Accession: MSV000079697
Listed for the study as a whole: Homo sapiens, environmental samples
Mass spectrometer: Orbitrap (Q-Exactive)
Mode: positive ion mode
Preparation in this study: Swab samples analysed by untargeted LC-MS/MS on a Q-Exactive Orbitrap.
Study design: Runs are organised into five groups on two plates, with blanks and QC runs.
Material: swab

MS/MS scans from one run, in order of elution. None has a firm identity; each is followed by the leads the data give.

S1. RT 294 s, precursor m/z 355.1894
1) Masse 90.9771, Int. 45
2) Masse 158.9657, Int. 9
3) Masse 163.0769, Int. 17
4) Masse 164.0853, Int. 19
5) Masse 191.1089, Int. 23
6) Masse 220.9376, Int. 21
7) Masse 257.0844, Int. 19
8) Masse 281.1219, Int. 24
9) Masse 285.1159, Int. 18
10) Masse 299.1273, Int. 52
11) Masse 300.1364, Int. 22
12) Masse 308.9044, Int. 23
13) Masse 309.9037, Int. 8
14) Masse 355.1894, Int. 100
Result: Tentative composition C22H27O4+. This scan alone may not settle the call. Much of the strong signal is not assigned to this ion.

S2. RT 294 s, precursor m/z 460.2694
1) Masse 107.0858, Int. 6 "C8H11+"
2) Masse 119.0857, Int. 100 "C9H11+"
3) Masse 120.0890, Int. 12
4) Masse 129.0545, Int. 3
5) Masse 135.0804, Int. 25 "C9H11O+"
6) Masse 136.0856, Int. 3
7) Masse 147.0650, Int. 2
8) Masse 281.1381, Int. 4
9) Masse 415.2112, Int. 6 "C24H31O6+"
Result: Tentative composition C26H38NO6+. This scan alone may not settle the call.

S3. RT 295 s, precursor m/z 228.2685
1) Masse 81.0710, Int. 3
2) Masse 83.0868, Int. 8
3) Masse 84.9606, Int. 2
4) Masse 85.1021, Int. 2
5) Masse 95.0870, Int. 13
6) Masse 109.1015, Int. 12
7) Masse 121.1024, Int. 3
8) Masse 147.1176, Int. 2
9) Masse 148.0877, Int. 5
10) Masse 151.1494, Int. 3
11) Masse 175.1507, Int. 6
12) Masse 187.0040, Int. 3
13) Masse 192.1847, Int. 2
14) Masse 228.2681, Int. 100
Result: Tentative composition C15H34N+.

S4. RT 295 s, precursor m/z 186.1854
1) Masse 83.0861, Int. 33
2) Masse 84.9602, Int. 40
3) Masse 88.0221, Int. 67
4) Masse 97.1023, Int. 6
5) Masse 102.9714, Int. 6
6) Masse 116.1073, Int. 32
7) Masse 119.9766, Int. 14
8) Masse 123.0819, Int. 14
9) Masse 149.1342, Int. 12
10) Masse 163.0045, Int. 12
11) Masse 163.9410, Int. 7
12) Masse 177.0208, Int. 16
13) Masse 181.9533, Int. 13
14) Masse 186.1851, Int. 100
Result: Tentative composition C11H24NO+. Much of the strong signal is not assigned to this ion.

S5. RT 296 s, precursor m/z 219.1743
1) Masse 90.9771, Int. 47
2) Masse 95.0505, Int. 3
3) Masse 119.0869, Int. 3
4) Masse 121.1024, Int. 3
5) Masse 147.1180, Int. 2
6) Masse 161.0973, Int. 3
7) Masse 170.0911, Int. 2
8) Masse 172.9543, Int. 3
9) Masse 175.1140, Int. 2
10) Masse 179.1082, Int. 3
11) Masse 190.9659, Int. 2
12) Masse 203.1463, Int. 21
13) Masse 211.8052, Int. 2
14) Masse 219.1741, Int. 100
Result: Tentative composition C15H23O+.

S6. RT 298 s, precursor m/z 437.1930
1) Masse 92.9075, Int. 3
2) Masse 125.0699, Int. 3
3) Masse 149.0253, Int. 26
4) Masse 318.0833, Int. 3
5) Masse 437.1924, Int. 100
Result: Tentative composition C21H34KO7+. This scan alone may not settle the call.

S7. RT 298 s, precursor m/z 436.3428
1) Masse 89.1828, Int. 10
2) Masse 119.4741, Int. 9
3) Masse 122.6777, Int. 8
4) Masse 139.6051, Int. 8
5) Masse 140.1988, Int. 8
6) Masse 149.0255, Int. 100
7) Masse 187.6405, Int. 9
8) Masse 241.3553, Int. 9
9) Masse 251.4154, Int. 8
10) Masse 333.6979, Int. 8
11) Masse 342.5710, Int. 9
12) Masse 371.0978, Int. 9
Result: Tentative composition C26H46NO4+.

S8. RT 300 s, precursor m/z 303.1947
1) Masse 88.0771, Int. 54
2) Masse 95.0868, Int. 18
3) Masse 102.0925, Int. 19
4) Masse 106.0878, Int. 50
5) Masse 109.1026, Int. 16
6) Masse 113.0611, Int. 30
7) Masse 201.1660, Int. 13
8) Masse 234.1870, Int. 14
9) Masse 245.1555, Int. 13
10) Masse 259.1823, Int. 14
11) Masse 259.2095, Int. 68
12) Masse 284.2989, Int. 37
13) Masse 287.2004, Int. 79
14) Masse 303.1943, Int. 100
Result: Tentative composition C19H27O3+. This scan alone may not settle the call.

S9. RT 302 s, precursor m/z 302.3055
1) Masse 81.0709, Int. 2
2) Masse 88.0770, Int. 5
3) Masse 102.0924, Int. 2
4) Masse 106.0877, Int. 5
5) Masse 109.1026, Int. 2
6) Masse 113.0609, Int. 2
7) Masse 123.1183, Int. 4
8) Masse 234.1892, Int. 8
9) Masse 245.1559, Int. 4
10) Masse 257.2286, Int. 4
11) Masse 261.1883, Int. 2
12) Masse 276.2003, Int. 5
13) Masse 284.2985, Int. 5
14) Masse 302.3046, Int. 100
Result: Tentative composition C18H40NO2+.

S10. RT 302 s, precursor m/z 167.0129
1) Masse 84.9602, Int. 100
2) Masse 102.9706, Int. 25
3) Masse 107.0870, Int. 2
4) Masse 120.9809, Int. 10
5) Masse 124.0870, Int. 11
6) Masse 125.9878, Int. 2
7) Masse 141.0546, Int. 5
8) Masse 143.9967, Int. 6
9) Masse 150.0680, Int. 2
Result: Reads as inorganic or metal-containing ion.

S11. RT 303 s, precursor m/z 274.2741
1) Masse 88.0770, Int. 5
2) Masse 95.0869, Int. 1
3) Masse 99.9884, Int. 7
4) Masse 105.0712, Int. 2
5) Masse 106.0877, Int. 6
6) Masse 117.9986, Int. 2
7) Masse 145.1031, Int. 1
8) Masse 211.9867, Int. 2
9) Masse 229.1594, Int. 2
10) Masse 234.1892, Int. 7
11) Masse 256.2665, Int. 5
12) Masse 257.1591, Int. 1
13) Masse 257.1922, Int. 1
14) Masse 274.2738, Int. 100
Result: The ion is C16H36NO2+.

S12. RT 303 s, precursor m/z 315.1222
1) Masse 88.0770, Int. 2
2) Masse 105.0351, Int. 19
3) Masse 106.0879, Int. 5
4) Masse 123.1185, Int. 3
5) Masse 149.0597, Int. 100 "C9H9O2+ (piece *CCOC(=O)c1ccccc1)"
6) Masse 150.0632, Int. 10
7) Masse 275.1660, Int. 3
8) Masse 297.1531, Int. 2
9) Masse 315.1244, Int. 5 "precursor"
Result: Likely Diethylene glycol dibenzoate, O=C(OCCOCCOC(=O)c1ccccc1)c1ccccc1 (C18H18O5, [M+H]+). This scan alone may not settle the call.
Chance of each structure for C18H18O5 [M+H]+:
Diethylene glycol dibenzoate, O=C(OCCOCCOC(=O)c1ccccc1)c1ccccc1, p=78%
something else, p=22%

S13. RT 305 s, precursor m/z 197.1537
1) Masse 81.0704, Int. 47 "C6H9+"
2) Masse 83.0861, Int. 84 "C6H11+"
3) Masse 85.0290, Int. 57 "C4H5O2+"
4) Masse 95.0859, Int. 96 "C7H11+"
5) Masse 97.1015, Int. 45 "C7H13+"
6) Masse 100.0761, Int. 42
7) Masse 105.0338, Int. 100
8) Masse 107.0871, Int. 26
9) Masse 109.1014, Int. 57 "C8H13+"
10) Masse 119.0506, Int. 34
11) Masse 121.1029, Int. 23
12) Masse 151.1484, Int. 53 "C11H19+"
13) Masse 179.1430, Int. 40 "C12H19O+"
14) Masse 197.1538, Int. 73 "precursor"
Result: The ion is C12H21O2+.

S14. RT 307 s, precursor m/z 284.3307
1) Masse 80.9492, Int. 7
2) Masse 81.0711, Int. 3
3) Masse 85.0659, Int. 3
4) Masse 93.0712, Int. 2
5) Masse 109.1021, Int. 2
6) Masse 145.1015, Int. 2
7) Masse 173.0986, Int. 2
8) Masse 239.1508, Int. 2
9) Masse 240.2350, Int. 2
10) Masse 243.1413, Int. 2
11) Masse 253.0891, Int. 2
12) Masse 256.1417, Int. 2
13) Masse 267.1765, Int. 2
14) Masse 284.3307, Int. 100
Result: Tentative composition C19H42N+. This scan alone may not settle the call.

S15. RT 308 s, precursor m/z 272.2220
1) Masse 81.0710, Int. 4 "C6H9+"
2) Masse 83.0867, Int. 4 "C6H11+"
3) Masse 85.1023, Int. 5 "C6H13+"
4) Masse 90.0554, Int. 100 "C3H8NO2+"
5) Masse 91.0595, Int. 4
6) Masse 95.0859, Int. 11 "C7H11+"
7) Masse 109.1014, Int. 10 "C8H13+"
8) Masse 150.1040, Int. 2
9) Masse 183.1769, Int. 6
Result: [M+H]+ of C15H29NO3; a weak lead is N-Dodecanoyl-N-methylglycine, CCCCCCCCCCCC(=O)N(C)CC(=O)O or something close to it. Class: Carboxylic acids and derivatives. This scan alone may not settle the call.
Chance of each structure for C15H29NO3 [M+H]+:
N-Dodecanoyl-N-methylglycine, CCCCCCCCCCCC(=O)N(C)CC(=O)O, p=62%
2-(dodecanoylamino)propanoic acid, CCCCCCCCCCCC(=O)NC(C)C(=O)O, p=5%
something else, p=33%

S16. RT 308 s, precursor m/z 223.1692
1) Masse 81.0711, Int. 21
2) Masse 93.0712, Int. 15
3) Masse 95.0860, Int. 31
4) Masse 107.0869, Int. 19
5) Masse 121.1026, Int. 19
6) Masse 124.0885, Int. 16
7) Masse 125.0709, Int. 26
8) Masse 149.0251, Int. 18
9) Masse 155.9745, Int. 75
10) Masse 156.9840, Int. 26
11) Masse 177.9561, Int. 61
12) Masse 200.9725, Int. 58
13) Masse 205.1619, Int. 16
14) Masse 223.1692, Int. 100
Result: Tentative composition C14H23O2+. May be an in-source fragment.

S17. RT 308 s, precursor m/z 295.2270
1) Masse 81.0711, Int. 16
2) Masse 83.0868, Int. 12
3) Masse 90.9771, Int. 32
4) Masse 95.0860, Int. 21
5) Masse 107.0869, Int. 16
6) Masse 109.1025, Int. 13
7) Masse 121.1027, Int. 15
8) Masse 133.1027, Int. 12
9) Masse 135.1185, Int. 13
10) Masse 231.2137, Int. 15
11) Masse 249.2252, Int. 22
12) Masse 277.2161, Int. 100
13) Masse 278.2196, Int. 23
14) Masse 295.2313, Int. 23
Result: The ion is C18H31O3+.

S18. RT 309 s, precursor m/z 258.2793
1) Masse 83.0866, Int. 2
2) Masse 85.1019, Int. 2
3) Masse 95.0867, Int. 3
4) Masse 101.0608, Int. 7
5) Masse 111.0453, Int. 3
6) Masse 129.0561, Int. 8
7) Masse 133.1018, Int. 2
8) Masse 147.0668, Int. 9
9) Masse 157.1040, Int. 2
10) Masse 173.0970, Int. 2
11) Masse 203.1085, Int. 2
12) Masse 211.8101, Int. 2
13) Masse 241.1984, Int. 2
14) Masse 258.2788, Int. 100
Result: The ion is C16H36NO+. This scan alone may not settle the call.

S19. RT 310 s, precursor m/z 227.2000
1) Masse 81.0703, Int. 54 "C6H9+"
2) Masse 83.0860, Int. 42 "C6H11+"
3) Masse 85.0652, Int. 35 "C5H9O+"
4) Masse 90.9771, Int. 100
5) Masse 93.0710, Int. 15 "C7H9+"
6) Masse 95.0859, Int. 77 "C7H11+"
7) Masse 97.1025, Int. 22
8) Masse 107.0859, Int. 23 "C8H11+"
9) Masse 109.1014, Int. 70 "C8H13+"
10) Masse 121.1013, Int. 27 "C9H13+"
11) Masse 123.1184, Int. 19
12) Masse 135.1183, Int. 28
13) Masse 191.1822, Int. 22
14) Masse 227.2002, Int. 78 "precursor"
Result: Likely formula C14H26O2 ([M+H]+, ion C14H27O2+).

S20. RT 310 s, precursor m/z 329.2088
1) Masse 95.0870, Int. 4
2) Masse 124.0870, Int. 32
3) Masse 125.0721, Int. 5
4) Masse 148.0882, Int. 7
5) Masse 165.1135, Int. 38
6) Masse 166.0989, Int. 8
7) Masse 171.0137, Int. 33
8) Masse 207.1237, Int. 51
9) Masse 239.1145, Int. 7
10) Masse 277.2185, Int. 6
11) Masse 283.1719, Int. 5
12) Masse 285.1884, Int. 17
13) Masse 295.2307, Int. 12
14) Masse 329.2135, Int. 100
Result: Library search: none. Formula: undetermined. Small ions: 124.0870 C6H10N3+.

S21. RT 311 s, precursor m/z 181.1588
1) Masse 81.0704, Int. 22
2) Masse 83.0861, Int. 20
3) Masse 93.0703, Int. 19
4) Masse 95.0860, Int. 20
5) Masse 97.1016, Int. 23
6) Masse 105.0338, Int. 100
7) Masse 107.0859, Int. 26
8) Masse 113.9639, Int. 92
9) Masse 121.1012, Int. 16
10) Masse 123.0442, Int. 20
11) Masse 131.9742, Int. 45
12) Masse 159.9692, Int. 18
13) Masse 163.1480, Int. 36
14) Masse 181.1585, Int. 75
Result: The ion is C12H21O+.

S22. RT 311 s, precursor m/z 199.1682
1) Masse 81.0705, Int. 29 "C6H9+"
2) Masse 83.0861, Int. 93 "C6H11+"
3) Masse 95.0869, Int. 22
4) Masse 97.1016, Int. 100 "C7H13+"
5) Masse 100.0762, Int. 23
6) Masse 101.0601, Int. 27 "C5H9O2+"
7) Masse 107.0859, Int. 48 "C8H11+"
8) Masse 109.1027, Int. 23
9) Masse 111.0820, Int. 20
10) Masse 111.1172, Int. 24 "C8H15+"
11) Masse 121.1028, Int. 26
12) Masse 125.0961, Int. 23 "C8H13O+"
13) Masse 163.1480, Int. 63 "C12H19+"
14) Masse 181.1585, Int. 46 "C12H21O+"
Result: Likely formula C12H22O2 ([M+H]+, ion C12H23O2+).

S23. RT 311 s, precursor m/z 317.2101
1) Masse 81.0710, Int. 2 "C6H9+"
2) Masse 109.1021, Int. 2 "C8H13+"
3) Masse 135.1181, Int. 2 "C10H15+"
4) Masse 149.0962, Int. 7 "C10H13O+"
5) Masse 175.1121, Int. 6 "C12H15O+"
6) Masse 189.1291, Int. 1
7) Masse 225.1668, Int. 2
8) Masse 271.1778, Int. 3
9) Masse 271.2099, Int. 12
10) Masse 272.2112, Int. 2
11) Masse 273.1872, Int. 3
12) Masse 299.2001, Int. 5 "C20H27O2+"
13) Masse 301.1849, Int. 1
14) Masse 317.2103, Int. 100 "precursor"
Result: The ion is C20H29O3+. This scan alone may not settle the call.

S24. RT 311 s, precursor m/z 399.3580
1) Masse 111.0457, Int. 2
2) Masse 172.1329, Int. 10 "C9H18NO2+"
3) Masse 284.2579, Int. 9
4) Masse 296.2481, Int. 3
5) Masse 296.2627, Int. 5
6) Masse 296.2944, Int. 100 "C19H38NO+"
7) Masse 297.2978, Int. 24
8) Masse 298.3053, Int. 2
9) Masse 311.2940, Int. 8 "C20H39O2+"
10) Masse 355.1875, Int. 6
Result: [M+H]+ of C23H46N2O3; probably pendecamaine, CCCCCCCCCCCCCCCC(=O)NCCC[N+](C)(C)CC(=O)[O-] or a near isomer. Class: Carboxylic acids and derivatives.
Chance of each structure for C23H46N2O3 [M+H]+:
pendecamaine, CCCCCCCCCCCCCCCC(=O)NCCC[N+](C)(C)CC(=O)[O-], p=79%
something else, p=21%

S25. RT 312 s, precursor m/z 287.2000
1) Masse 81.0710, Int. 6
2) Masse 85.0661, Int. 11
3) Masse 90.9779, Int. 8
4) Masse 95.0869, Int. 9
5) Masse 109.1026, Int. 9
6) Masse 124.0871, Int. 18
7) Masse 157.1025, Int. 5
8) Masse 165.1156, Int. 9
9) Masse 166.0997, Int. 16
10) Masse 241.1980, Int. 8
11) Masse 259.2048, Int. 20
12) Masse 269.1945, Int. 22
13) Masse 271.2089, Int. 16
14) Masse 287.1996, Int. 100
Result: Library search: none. Formula: undetermined. Mass differences fit CO to 259.2048. Small ions: 124.0871 C6H10N3+.

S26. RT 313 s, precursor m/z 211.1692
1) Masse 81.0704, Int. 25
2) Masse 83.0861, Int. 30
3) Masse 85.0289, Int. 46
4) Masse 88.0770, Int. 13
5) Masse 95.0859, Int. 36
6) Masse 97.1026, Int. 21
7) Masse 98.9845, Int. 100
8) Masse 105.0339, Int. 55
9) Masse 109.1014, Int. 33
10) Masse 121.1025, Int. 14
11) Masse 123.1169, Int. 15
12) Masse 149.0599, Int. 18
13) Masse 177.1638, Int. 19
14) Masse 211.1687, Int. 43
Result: The ion is C13H23O2+. This scan alone may not settle the call.

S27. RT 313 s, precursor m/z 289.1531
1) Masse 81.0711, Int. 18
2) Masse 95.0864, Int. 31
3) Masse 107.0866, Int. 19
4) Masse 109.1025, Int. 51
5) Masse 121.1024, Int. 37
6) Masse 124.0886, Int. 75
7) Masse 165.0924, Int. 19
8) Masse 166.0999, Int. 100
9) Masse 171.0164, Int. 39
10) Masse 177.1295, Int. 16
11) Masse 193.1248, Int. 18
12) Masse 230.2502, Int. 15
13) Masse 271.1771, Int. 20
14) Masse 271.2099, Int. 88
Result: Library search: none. Formula: undetermined. Small ions: 107.0866 C8H11+, 95.0864 C7H11+.

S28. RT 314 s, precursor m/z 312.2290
1) Masse 81.0712, Int. 4
2) Masse 98.9845, Int. 100 "H4O4P+"
3) Masse 155.0467, Int. 21 "C4H12O4P+"
4) Masse 211.1091, Int. 17 "C8H20O4P+"
5) Masse 267.1716, Int. 15 "C12H28O4P+"
6) Masse 268.3029, Int. 3
7) Masse 271.1693, Int. 3
8) Masse 277.2200, Int. 4
Result: Likely formula C14H31O4P ([M+NH4]+, ion C14H35NO4P+). Class: Organic phosphoric acids and derivatives.
Chance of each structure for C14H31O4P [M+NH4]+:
dibutyl hexyl phosphate, CCCCCCOP(=O)(OCCCC)OCCCC, p=11%
butyl ethyl octyl phosphate, CCCCCCCCOP(=O)(OCC)OCCCC, p=4%
something else, p=85%

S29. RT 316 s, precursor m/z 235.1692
1) Masse 81.0712, Int. 2
2) Masse 83.0868, Int. 1
3) Masse 93.0711, Int. 1 "C7H9+"
4) Masse 95.0860, Int. 2 "C7H11+"
5) Masse 97.1025, Int. 1
6) Masse 107.0871, Int. 1
7) Masse 109.1016, Int. 2 "C8H13+"
8) Masse 121.1012, Int. 2 "C9H13+"
9) Masse 123.0457, Int. 2
10) Masse 135.1185, Int. 2
11) Masse 179.1065, Int. 22 "C11H15O2+"
12) Masse 180.1103, Int. 3
13) Masse 217.1982, Int. 3
14) Masse 235.1691, Int. 100 "precursor"
Result: The ion is C15H23O2+. This scan alone may not settle the call.
